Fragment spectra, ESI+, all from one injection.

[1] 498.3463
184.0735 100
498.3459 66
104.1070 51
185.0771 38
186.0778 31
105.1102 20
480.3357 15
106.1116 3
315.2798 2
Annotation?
Ion formula probably C24H51NO7P+. What was isolated is the M+2 isotope of that ion. Estimated probability 0.80. tR 7.7 min.

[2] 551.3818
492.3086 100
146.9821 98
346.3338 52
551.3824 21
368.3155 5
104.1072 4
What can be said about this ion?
Ion formula probably C32H52N2NaO4+. Another ion of the same compound would help confirm this. Estimated probability 0.60. tR 7.6 min.
Peaks:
  551.3824 C32H52N2NaO4+ (precursor)
  492.3086 C29H43NNaO4+ loss of C3H9N
  368.3155 C22H42NO3+ loss of C10H10NNaO
  346.3338 C23H42N2+•

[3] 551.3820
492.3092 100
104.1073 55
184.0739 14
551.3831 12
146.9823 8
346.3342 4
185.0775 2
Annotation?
Ion formula probably C32H52N2NaO4+. Another ion of the same compound would help confirm this. Estimated probability 0.90. tR 7.8 min.
Peaks:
  551.3831 C32H52N2NaO4+ (precursor)
  492.3092 C29H43NNaO4+ loss of C3H9N
  184.0739 C10H11NNaO+
  104.1073 C5H14NO+

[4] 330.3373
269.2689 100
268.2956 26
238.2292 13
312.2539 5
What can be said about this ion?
Ion formula probably C20H44NO2+. tR 7.7 min.

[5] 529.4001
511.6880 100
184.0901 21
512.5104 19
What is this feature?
Ion formula probably C32H53N2O4+. A better scan would help confirm this. Some main peaks are unassigned, so the spectrum may be mixed. tR 7.9 min.

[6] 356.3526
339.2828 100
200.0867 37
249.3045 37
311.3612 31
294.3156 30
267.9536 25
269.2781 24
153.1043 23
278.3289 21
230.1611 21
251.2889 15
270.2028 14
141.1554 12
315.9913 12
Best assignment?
Ion formula probably C22H46NO2+. Some main peaks are unassigned, so the spectrum may be mixed. tR 7.8 min.

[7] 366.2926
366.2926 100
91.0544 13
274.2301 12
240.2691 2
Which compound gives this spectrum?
Ion C23H41ClN+, likely [M]+ of C23H41ClN; structure open. Likely class: Benzene and substituted derivatives. Estimated probability 0.86. tR 7.6 min.
Peaks:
  366.2926 C23H41ClN+ (precursor)
  274.2301 C16H33ClN+ loss of C7H8
  240.2691 C16H34N+ loss of C7H7Cl
  91.0544 C7H7+
Structure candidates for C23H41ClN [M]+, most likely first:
  CCCCCCCCCCCCCC(Cl)[N+](C)(C)Cc1ccccc1 (in silico), p=0.11
  CCCCCCCCCCCCC(Cl)C[N+](C)(C)Cc1ccccc1 (in silico), p=0.04
  not listed, p=0.85

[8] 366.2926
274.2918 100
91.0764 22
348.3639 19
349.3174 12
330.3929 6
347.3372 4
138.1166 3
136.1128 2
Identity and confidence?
Ion formula C23H41ClN+; adduct and structure open. A better scan would help confirm this. Some main peaks are unassigned, so the spectrum may be mixed. tR 7.6 min.

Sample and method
Species: Homo sapiens
Acquired on: LTQ Orbitrap Velos
Study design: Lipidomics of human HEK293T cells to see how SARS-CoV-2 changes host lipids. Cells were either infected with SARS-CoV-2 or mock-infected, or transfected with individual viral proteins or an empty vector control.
This injection: time: 48 h; treatment: viral protein ORF3a plasmid; strain: HEK293T; material: cells
Dataset: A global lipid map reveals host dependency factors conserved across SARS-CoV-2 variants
